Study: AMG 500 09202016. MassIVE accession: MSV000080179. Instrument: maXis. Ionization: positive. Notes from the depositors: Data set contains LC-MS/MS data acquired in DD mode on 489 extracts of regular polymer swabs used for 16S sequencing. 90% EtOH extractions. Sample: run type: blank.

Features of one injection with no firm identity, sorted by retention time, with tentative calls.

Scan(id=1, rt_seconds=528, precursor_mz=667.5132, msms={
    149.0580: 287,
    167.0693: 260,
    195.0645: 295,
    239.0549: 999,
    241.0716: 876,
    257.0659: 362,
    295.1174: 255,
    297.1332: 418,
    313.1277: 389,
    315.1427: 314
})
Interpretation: Not annotated.

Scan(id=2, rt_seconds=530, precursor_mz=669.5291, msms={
    149.0585: (215, "C9H9O2+"),
    167.0718: 227,
    169.0492: (223, "C8H9O4+"),
    195.0663: 367,
    221.0443: (261, "C11H9O5+"),
    223.0588: (202, "C11H11O5+"),
    239.0558: (431, "C11H11O6+"),
    241.0708: (999, "C11H13O6+"),
    297.1345: (312, "C15H21O6+"),
    315.1434: (233, "C15H23O7+")
})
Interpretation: Tentative composition C39H73O8+.

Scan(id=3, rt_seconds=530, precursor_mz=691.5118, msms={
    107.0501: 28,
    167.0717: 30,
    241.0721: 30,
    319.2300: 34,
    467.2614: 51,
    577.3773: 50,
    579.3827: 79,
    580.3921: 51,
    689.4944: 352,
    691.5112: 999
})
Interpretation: Unassigned.

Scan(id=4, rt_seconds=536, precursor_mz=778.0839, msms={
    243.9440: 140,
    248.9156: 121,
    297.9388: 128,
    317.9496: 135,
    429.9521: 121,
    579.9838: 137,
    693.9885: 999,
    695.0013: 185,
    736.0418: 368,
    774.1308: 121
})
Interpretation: Not annotated.

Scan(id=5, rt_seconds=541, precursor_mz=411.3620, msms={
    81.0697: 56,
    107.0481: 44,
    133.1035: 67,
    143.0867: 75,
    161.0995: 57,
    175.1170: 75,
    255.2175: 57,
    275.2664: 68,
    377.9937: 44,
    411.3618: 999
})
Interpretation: Tentative composition C29H47O+.

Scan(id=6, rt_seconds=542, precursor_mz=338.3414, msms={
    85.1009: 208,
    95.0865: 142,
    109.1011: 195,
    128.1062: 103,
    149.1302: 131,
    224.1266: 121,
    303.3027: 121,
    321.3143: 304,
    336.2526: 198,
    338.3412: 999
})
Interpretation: Probably FA 22:1 amide, C22H43NO, as [M+H]+.

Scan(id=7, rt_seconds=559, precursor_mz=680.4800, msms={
    251.0477: 154,
    327.0809: 130,
    383.1399: (132, "C22H24O4P+"),
    439.2019: (301, "C26H32O4P+"),
    495.2647: (443, "C30H40O4P+"),
    496.2732: (159, "C30H41O4P+•"),
    551.3239: 178,
    607.3973: 404,
    663.4534: (999, "C42H64O4P+"),
    664.4583: 381
})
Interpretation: Tentatively Tris(2,4-di-tert-butylphenyl)phosphate, CC(C)(C)c1ccc(OP(=O)(Oc2ccc(C(C)(C)C)cc2C(C)(C)C)Oc2ccc(C(C)(C)C)cc2C(C)(C)C)c(C(C)(C)C)c1 (C42H63O4P, [M+NH4]+). Class: Organic phosphoric acids and derivatives.
Candidates for C42H63O4P [M+NH4]+, with the chance of each: Tris(2,4-di-tert-butylphenyl)phosphate, CC(C)(C)c1ccc(OP(=O)(Oc2ccc(C(C)(C)C)cc2C(C)(C)C)Oc2ccc(C(C)(C)C)cc2C(C)(C)C)c(C(C)(C)C)c1 (0.63); not listed (0.37)

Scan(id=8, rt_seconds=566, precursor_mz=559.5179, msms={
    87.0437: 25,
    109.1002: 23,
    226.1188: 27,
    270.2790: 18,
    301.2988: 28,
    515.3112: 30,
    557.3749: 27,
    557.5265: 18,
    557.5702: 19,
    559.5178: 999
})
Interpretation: The ion is C34H68N2NaO2+. Another ion of the same compound would help confirm this.

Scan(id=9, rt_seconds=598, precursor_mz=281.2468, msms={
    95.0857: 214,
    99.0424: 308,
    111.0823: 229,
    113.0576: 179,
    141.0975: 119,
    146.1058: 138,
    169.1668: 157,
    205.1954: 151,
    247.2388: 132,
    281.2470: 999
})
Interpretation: Tentative composition C18H33O2+. Some main peaks are unassigned, so the spectrum may be mixed.

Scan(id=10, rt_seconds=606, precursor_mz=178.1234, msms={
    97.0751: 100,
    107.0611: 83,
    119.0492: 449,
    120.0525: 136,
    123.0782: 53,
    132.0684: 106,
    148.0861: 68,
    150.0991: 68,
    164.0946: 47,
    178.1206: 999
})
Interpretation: Precursor loses C3H9N to 119.0492.

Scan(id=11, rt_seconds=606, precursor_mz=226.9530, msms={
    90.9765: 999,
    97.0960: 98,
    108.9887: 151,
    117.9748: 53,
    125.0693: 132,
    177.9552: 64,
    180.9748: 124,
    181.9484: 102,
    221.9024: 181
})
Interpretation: Likely inorganic or metal-containing ion. This scan alone may not settle the call.

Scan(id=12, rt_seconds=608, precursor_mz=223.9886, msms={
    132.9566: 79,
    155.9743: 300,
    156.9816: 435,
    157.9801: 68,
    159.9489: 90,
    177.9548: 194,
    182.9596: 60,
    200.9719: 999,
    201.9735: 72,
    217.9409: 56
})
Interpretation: Likely inorganic or metal-containing ion.

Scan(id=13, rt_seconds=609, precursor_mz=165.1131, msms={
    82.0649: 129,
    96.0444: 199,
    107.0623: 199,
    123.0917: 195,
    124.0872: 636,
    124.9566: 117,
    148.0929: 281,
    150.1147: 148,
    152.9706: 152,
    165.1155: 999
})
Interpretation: Unassigned.

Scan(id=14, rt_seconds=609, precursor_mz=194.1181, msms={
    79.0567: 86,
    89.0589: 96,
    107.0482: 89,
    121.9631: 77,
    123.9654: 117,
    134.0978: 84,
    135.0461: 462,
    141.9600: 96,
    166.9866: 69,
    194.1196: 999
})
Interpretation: Precursor loses C2H4O2 to 134.0978.

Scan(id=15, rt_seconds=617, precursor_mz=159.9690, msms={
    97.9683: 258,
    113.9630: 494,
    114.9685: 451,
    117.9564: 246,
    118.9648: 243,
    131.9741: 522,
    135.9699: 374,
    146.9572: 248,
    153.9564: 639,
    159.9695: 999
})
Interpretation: Tentative composition C4H2NO4S+. This scan alone may not settle the call. Some main peaks are unassigned, so the spectrum may be mixed.

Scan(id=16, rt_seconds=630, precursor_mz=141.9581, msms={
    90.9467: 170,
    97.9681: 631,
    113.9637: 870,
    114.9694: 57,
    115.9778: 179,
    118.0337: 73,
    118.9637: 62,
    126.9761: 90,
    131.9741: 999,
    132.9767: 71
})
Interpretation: Likely inorganic or metal-containing ion.

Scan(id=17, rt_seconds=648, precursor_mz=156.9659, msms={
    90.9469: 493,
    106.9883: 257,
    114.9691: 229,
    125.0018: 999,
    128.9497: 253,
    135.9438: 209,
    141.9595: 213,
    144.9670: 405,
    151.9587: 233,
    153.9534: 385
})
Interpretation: Likely inorganic or metal-containing ion. This scan alone may not settle the call.

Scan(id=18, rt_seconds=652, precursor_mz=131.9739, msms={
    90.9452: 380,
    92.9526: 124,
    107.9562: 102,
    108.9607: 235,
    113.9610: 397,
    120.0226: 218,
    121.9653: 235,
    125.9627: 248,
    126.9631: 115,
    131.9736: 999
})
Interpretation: Likely inorganic or metal-containing ion.

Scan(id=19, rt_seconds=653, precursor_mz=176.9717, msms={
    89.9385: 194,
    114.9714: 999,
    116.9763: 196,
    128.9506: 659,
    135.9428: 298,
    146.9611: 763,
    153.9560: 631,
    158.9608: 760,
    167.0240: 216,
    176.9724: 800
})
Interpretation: Likely inorganic or metal-containing ion.

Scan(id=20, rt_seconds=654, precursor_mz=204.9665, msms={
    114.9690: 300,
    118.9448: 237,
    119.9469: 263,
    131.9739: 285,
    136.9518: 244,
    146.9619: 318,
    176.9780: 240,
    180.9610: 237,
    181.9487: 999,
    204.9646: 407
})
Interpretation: Likely inorganic or metal-containing ion. This scan alone may not settle the call.

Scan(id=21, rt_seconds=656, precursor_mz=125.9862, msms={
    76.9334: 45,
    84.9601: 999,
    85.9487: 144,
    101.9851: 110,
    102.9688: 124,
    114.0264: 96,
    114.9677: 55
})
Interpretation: Likely inorganic or metal-containing ion. This scan alone may not settle the call.

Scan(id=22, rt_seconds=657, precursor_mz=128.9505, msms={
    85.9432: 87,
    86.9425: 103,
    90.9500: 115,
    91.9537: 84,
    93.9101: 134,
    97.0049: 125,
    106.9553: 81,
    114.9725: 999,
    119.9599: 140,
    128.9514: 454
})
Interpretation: Reads as iron adduct ion (FeC2H3NO2+).

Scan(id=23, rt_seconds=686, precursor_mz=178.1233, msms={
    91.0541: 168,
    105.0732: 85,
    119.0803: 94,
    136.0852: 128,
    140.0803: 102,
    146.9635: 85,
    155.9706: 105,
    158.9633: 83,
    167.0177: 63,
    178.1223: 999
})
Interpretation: Tentative composition C11H16NO+. This scan alone may not settle the call.

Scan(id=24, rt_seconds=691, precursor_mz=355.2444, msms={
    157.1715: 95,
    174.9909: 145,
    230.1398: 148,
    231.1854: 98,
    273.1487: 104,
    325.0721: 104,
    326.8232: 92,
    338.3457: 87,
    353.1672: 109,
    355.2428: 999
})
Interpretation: Tentative composition C18H36NaO5+. Another ion of the same compound would help confirm this.

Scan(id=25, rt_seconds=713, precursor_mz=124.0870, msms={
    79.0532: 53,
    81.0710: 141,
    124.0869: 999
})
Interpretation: The ion is C6H10N3+. This scan alone may not settle the call.

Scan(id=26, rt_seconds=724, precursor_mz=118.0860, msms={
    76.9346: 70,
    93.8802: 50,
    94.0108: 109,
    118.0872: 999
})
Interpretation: The ion is C5H12NO2+.

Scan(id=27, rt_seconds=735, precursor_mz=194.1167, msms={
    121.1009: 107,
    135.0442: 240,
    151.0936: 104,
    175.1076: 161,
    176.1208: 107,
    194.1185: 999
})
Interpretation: Tentative composition C11H16NO2+.

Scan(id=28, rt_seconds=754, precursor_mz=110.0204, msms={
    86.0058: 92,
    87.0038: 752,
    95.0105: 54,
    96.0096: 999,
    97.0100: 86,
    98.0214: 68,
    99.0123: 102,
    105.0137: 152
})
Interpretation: Reads as magnesium adduct ion (MgC2H4N3O+). This scan alone may not settle the call.

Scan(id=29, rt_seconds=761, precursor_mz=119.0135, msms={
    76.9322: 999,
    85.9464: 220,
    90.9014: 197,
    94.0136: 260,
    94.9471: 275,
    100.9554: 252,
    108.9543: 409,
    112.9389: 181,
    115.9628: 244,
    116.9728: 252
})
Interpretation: Likely inorganic or metal-containing ion. This scan alone may not settle the call.

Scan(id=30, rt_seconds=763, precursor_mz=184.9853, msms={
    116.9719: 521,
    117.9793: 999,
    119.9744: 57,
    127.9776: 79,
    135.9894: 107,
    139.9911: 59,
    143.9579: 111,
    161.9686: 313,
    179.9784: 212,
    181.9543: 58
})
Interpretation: Likely inorganic or metal-containing ion.
